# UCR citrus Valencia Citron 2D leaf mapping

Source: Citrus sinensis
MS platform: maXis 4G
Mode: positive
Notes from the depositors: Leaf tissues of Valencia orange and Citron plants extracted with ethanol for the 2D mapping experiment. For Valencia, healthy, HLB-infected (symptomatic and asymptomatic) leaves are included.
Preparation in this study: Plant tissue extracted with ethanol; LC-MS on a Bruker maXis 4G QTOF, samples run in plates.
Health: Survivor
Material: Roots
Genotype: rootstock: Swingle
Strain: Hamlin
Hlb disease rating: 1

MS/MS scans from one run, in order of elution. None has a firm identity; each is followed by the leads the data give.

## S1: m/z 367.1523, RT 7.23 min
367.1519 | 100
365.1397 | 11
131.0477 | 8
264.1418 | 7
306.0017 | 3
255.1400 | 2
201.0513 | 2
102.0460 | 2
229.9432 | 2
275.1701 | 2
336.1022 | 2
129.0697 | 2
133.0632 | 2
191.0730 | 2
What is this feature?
Composition C20H24NaO5+; not identified further. This ion alone may not settle the call.

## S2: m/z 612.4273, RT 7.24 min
612.4245 | 100 [C37H58NO6+ (precursor)]
159.1149 | 8
295.2422 | 7 [C22H31+]
135.1166 | 7 [C10H15+]
594.4100 | 6
121.0990 | 6
149.1290 | 6
509.3270 | 6 [C32H45O5+]
510.3575 | 5 [C32H48NO4+]
198.1135 | 4 [C10H16NO3+]
356.2216 | 4 [C22H30NO3+]
433.3134 | 4 [C30H41O2+]
185.1349 | 4
116.0701 | 4 [C5H10NO2+]
Annotation?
Tentative composition C37H58NO6+. This scan alone may not settle the call.

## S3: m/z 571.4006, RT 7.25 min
571.4001 | 100 [C35H55O6+ (precursor)]
381.2784 | 29 [C26H37O2+]
363.2687 | 28 [C26H35O+]
434.3179 | 24
159.1163 | 22 [C12H15+]
451.3169 | 20 [C30H43O3+]
553.3962 | 17
199.1463 | 17
483.3397 | 15
469.3339 | 14 [C30H45O4+]
452.3168 | 13
211.1457 | 13
147.0775 | 12
293.2289 | 12 [C22H29+]
Annotation?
Tentative composition C35H55O6+.

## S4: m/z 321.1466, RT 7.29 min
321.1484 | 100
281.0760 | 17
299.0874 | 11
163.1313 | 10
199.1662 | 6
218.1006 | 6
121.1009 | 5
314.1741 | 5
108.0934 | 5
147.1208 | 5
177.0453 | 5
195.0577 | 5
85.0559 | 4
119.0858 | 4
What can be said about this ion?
Tentative composition C19H22NaO3+. This ion alone may not settle the call.

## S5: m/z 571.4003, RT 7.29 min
571.4020 | 100 [C35H55O6+ (precursor)]
451.3160 | 37
363.2706 | 34 [C26H35O+]
381.2822 | 30 [C26H37O2+]
553.3883 | 29 [C35H53O5+ (H2O lost)]
469.3254 | 21
201.1607 | 20
157.1001 | 18 [C12H13+]
187.1455 | 17
135.1161 | 16 [C10H15+]
433.3130 | 16
411.2928 | 12 [C27H39O3+]
185.1312 | 11 [C14H17+]
267.1816 | 11 [C12H27O6+]
Best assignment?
Composition C35H55O6+; not identified further.

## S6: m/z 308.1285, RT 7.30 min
308.1297 | 100 [C19H18NO3+ (precursor)]
278.0799 | 14 [C17H12NO3+ (C2H6 lost)]
252.0699 | 4
290.1175 | 4 [C19H16NO2+ (H2O lost)]
292.1007 | 4
279.0805 | 3
250.0884 | 2 [C16H12NO2+ (C3H6O lost)]
85.0638 | 2 [C5H9O+]
290.0702 | 2
293.2509 | 2
212.0527 | 2
212.1027 | 1
145.0652 | 1 [C10H9O+]
266.1139 | 1
Identity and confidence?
Tentative composition C19H18NO3+.
Ranked candidates for C19H17NO3 [M+H]+: Noracronycine, Cn1c2ccccc2c(=O)c2c(O)cc3c(c21)C=CC(C)(C)O3 0.24; something else 0.76

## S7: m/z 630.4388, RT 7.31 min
630.4399 | 100 [C37H60NO7+ (precursor)]
612.4244 | 28 [C37H58NO6+ (H2O lost)]
613.4304 | 9
135.1156 | 5 [C10H15+]
492.3527 | 5
594.4146 | 4 [C37H56NO5+ (2 H2O lost)]
287.1400 | 4
171.1203 | 4
107.0885 | 4
173.1324 | 4 [C13H17+]
183.1158 | 4 [C14H15+]
295.2454 | 3
203.1830 | 3
172.1227 | 3
Annotation?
Tentative composition C37H60NO7+. This ion alone may not settle the call.

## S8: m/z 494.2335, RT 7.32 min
494.2342 | 100 [C32H32NO4+ (precursor)]
213.0548 | 46 [C13H9O3+]
476.2237 | 36 [C32H30NO3+ (H2O lost)]
266.1550 | 19 [C18H20NO+]
224.1440 | 17 [C16H18N+]
422.1727 | 16 [C28H24NO3+ (C4H8O lost)]
436.1964 | 14
260.1438 | 13 [C19H18N+]
208.1154 | 13
477.2277 | 12
248.1462 | 10
354.1115 | 10 [C23H16NO3+]
460.1945 | 9 [C31H26NO3+ (CH6O lost)]
461.2023 | 8
Annotation?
Tentative composition C32H32NO4+.

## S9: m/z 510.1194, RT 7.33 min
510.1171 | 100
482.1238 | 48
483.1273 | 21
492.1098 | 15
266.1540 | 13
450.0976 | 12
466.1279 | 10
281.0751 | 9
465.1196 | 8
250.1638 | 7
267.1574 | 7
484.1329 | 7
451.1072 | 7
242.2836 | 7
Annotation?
Precursor loses H2O to 492.1098, CO to 482.1238, CO2 to 466.1279, C2H4O2 to 450.0976. No confident formula. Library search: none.

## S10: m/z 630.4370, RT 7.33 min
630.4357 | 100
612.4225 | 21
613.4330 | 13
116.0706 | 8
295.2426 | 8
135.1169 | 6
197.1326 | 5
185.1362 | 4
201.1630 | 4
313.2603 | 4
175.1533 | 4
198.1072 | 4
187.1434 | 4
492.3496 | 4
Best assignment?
Fragments with one fitting formula: 135.1169 C10H15+, 116.0706 C5H10NO2+. Tentative formulas, best first: C32H65NNaO7S+ (92% of fragment height). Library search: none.

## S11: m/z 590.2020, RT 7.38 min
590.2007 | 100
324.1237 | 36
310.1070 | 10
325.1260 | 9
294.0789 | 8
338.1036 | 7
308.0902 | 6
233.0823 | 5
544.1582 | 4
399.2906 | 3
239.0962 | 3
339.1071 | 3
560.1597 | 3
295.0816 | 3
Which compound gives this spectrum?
Precursor loses C2H6O to 544.1582. Tentative formulas, best first: C32H32NO10+ (93% of fragment height). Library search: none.

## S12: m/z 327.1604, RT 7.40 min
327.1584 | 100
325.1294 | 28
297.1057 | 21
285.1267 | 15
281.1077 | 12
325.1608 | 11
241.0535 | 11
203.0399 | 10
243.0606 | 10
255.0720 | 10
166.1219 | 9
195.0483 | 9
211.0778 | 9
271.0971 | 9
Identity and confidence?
Tentative composition C20H23O4+. This scan alone may not settle the call. Much of the strong signal is not assigned to this ion.

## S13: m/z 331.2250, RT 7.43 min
149.0596 | 100 [C9H9O2+]
331.2226 | 48
111.0437 | 34 [C6H7O2+]
243.1695 | 27
169.0802 | 20
203.1769 | 19
261.1806 | 14
169.0991 | 12
123.1202 | 10
329.1650 | 10
107.0833 | 10
244.1699 | 10
81.0304 | 9
302.1014 | 9
Annotation?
Tentative composition C21H31O3+. This scan alone may not settle the call.

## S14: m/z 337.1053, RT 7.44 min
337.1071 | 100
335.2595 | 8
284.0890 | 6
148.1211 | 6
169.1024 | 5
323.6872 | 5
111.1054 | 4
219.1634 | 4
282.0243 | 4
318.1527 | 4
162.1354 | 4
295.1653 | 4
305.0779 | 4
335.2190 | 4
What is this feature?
Tentative composition C18H18NaO5+. This ion alone may not settle the call.

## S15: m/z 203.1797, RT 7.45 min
203.1798 | 100 [C15H23+ (precursor)]
147.1172 | 22 [C11H15+ (C4H8 lost)]
119.0844 | 21 [C9H11+ (C6H12 lost)]
161.1309 | 16
109.0996 | 12
105.0711 | 11 [C8H9+ (C7H14 lost)]
107.0839 | 9
95.0848 | 8 [C7H11+]
133.1067 | 8
121.0999 | 7 [C9H13+ (C6H10 lost)]
149.1307 | 6
93.0688 | 5 [C7H9+]
135.1153 | 4
123.1155 | 4 [C9H15+ (C6H8 lost)]
What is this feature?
Composition C15H23+; not identified further. This scan alone may not settle the call.

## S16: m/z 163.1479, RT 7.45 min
163.1481 | 100 [C12H19+ (precursor)]
107.0862 | 47 [C8H11+ (C4H8 lost)]
121.1047 | 8
79.0561 | 4
105.0694 | 4 [C8H9+ (C4H10 lost)]
135.1103 | 4
134.1071 | 3
127.0052 | 3
95.0831 | 3
82.0711 | 3
81.0690 | 3 [C6H9+ (C6H10 lost)]
91.0556 | 2
108.0886 | 2
Identity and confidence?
Composition C12H19+; not identified further. This scan alone may not settle the call.

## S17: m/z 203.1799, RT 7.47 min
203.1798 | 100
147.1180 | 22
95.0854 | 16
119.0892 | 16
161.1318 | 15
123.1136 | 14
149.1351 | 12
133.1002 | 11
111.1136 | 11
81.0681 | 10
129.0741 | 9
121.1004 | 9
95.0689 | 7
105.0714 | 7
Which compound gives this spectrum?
Composition C15H23+; not identified further.

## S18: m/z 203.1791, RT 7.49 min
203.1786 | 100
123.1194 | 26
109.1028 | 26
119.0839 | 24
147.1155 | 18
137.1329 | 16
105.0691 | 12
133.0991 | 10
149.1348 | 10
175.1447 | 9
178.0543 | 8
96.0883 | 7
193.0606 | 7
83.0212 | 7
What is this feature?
Precursor loses C4H8 to 147.1155. Fragments with one fitting formula: 137.1329 C10H17+. No confident formula. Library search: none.

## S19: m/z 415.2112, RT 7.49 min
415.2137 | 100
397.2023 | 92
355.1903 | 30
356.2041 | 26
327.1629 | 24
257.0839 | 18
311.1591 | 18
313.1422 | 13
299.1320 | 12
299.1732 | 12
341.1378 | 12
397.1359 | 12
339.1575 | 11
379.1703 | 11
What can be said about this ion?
Tentative composition C24H31O6+.

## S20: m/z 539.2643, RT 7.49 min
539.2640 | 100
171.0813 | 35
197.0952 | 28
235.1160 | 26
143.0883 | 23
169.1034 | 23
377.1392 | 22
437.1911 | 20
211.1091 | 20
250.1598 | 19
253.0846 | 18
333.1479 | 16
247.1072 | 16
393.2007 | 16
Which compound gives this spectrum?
Tentative composition C31H39O8+. This scan alone may not settle the call.

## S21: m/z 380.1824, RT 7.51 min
380.1846 | 100 [C21H27NNaO4+ (precursor)]
256.1351 | 81 [C16H18NO2+]
226.0901 | 15
257.1386 | 15
224.1093 | 9 [C15H14NO+]
378.2160 | 8
337.1463 | 8
162.9919 | 7
245.0779 | 7 [C12H14NaO4+]
313.1298 | 7
227.0702 | 7
201.0581 | 7
209.0849 | 6
144.0790 | 6 [C8H11NNa+]
What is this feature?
C21H27NNaO4+; most likely C21H27NO4 as [M+Na]+. No structure assigned. This scan alone may not settle the call.

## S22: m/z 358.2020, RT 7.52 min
313.1440 | 100 [C19H21O4+ (C2H7N lost)]
256.1357 | 80 [C16H18NO2+]
215.0281 | 17
314.1473 | 15
257.1411 | 14
304.9236 | 12
257.0753 | 12
198.0971 | 11
326.9853 | 11
133.9887 | 10
171.0049 | 10
345.0316 | 10
219.1775 | 9
201.0419 | 9
Identity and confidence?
Tentative composition C21H28NO4+.

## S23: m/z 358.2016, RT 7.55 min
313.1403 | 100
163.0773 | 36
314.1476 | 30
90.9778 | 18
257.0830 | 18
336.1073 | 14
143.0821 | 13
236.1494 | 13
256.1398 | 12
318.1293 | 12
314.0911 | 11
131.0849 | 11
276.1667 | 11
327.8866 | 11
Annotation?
Tentative composition C21H28NO4+. Much of the strong signal is not assigned to this ion.

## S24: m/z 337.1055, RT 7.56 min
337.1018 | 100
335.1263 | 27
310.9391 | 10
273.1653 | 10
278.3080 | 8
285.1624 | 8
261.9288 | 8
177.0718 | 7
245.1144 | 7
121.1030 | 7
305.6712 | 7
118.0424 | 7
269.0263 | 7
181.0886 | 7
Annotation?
Tentative composition C18H18NaO5+. This ion alone may not settle the call.

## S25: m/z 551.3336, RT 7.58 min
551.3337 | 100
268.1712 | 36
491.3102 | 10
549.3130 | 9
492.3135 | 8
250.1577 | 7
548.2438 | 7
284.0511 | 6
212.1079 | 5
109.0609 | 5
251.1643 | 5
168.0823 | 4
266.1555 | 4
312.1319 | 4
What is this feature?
Composition C32H48NaO6+; not identified further. This scan alone may not settle the call.

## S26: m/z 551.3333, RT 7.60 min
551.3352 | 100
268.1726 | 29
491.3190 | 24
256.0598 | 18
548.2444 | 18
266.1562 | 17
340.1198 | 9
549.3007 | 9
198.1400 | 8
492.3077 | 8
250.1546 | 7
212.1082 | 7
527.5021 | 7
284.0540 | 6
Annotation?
Composition C32H48NaO6+; not identified further. This scan alone may not settle the call.

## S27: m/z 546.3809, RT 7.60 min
397.2739 | 100 [C26H37O3+]
398.2754 | 42
469.3297 | 37 [C30H45O4+ (C2H7NO2 lost)]
163.1124 | 16 [C11H15O+]
196.1097 | 14
351.2717 | 14
189.1302 | 12
379.2654 | 11
133.0975 | 11
225.1639 | 11 [C17H21+]
234.1437 | 10
306.1494 | 10
438.2120 | 9
526.2556 | 9
Identity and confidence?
Tentative composition C32H52NO6+. This scan alone may not settle the call.

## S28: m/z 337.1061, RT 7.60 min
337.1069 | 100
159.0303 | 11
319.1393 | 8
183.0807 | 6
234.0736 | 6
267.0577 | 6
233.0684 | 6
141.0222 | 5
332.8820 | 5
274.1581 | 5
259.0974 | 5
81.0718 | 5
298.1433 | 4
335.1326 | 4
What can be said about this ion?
Tentative composition C18H18NaO5+. This ion alone may not settle the call.

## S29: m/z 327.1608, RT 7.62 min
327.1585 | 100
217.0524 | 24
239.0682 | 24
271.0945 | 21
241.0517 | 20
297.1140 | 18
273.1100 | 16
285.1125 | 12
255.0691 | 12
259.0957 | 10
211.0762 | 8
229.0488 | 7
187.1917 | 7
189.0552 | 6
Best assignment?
Tentative composition C20H23O4+.
